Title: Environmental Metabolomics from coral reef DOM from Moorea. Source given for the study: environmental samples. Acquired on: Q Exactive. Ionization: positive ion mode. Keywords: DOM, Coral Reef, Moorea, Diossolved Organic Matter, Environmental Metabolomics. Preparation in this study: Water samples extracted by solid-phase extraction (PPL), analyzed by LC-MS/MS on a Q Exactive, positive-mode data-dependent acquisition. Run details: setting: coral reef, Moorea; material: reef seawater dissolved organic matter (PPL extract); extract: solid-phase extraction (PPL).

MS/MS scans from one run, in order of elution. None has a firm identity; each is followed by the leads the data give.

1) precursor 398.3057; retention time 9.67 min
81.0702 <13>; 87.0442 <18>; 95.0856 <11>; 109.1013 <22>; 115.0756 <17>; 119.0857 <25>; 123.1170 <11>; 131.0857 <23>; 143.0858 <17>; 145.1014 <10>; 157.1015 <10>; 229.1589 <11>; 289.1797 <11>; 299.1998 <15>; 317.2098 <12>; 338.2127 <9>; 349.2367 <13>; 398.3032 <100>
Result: Formula candidates: C26H40NO2+ 0.40. Small ions: 157.1015 C12H13+, 143.0858 C11H11+, 123.1170 C9H15+, 119.0857 C9H11+, 115.0756 C6H11O2+, 109.1013 C8H13+, 95.0856 C7H11+, 87.0442 C4H7O2+, 81.0702 C6H9+.

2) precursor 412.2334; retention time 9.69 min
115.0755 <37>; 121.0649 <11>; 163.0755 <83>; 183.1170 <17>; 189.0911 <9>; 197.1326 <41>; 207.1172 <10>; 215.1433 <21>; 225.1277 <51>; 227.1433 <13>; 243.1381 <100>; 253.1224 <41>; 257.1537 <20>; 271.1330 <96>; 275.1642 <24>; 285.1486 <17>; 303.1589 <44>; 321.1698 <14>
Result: Likely formula C21H30O7 ([M+NH4]+, ion C21H34NO7+). (p = 0.98).
Assigned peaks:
115.0755 C6H11O2+
121.0649 C8H9O+
163.0755 C10H11O2+
183.1170 C14H15+
189.0911 C12H13O2+
197.1326 C15H17+
207.1172 C16H15+
215.1433 C15H19O+
225.1277 C16H17O+
275.1642 C17H23O3+
285.1486 C18H21O3+
303.1589 C18H23O4+
321.1698 C18H25O5+

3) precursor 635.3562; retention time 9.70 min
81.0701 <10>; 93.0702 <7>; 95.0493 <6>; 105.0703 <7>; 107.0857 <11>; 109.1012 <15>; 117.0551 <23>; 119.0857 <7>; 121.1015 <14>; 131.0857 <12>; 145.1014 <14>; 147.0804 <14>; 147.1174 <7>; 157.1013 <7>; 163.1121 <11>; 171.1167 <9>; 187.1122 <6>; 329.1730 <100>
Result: Formula candidates: C31H56O11P+ 0.41; C36H52NaO8+ 0.15. Small ions: 171.1167 C13H15+, 163.1121 C11H15O+, 157.1013 C12H13+, 147.1174 C11H15+, 147.0804 C10H11O+, 121.1015 C9H13+, 119.0857 C9H11+, 117.0551 C5H9O3+, 109.1012 C8H13+, 107.0857 C8H11+, 105.0703 C8H9+, 95.0493 C6H7O+, 93.0702 C7H9+, 81.0701 C6H9+.

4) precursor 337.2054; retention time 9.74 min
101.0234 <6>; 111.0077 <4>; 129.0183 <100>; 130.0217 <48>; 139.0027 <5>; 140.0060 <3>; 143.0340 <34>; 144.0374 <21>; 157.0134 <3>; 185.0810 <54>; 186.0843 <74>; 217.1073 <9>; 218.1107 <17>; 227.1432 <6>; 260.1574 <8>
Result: Ion formula C15H30NO7+; adduct and structure open. The selected precursor is its M+1 isotope peak.

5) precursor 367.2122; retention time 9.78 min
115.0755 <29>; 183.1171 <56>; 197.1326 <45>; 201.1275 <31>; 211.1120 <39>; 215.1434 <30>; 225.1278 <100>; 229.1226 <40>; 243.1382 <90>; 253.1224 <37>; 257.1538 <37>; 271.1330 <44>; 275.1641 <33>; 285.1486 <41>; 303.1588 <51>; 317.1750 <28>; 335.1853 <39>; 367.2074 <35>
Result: Likely formula C20H30O6 ([M+H]+, ion C20H31O6+). (p = 0.91).
Assigned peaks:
115.0755 C6H11O2+
183.1171 C14H15+
197.1326 C15H17+
201.1275 C14H17O+
215.1434 C15H19O+
253.1224 C17H17O2+
257.1538 C17H21O2+
271.1330 C17H19O3+
275.1641 C17H23O3+
285.1486 C18H21O3+
303.1588 C18H23O4+
317.1750 C19H25O4+
335.1853 C19H27O5+

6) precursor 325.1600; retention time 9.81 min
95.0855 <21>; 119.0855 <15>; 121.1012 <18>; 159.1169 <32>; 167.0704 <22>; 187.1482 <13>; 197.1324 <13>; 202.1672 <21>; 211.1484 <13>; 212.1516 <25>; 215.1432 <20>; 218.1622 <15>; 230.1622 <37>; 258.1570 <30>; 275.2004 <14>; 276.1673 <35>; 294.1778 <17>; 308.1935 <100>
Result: Small ions: 167.0704 C9H11O3+, 159.1169 C12H15+, 121.1012 C9H13+, 119.0855 C9H11+, 95.0855 C7H11+.

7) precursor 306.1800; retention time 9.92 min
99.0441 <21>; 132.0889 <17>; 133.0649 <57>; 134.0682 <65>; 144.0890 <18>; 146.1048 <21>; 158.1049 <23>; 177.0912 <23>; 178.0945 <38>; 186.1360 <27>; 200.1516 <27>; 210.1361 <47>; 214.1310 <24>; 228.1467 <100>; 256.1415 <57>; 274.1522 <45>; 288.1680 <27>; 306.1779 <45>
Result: Small ions: 99.0441 C5H7O2+.

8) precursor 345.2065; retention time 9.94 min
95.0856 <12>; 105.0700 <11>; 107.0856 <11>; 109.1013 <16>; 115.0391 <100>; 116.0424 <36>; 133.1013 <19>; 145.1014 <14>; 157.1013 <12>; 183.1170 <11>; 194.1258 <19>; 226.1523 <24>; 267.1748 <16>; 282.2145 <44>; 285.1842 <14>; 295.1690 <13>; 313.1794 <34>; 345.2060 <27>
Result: Best ion formula, uncertain: C21H29O4+. (p = 0.70).
Assigned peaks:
95.0856 C7H11+
105.0700 C8H9+
107.0856 C8H11+
109.1013 C8H13+
115.0391 C5H7O3+
133.1013 C10H13+
157.1013 C12H13+
183.1170 C14H15+
267.1748 C19H23O+
295.1690 C20H23O2+
313.1794 C20H25O3+
345.2060 precursor
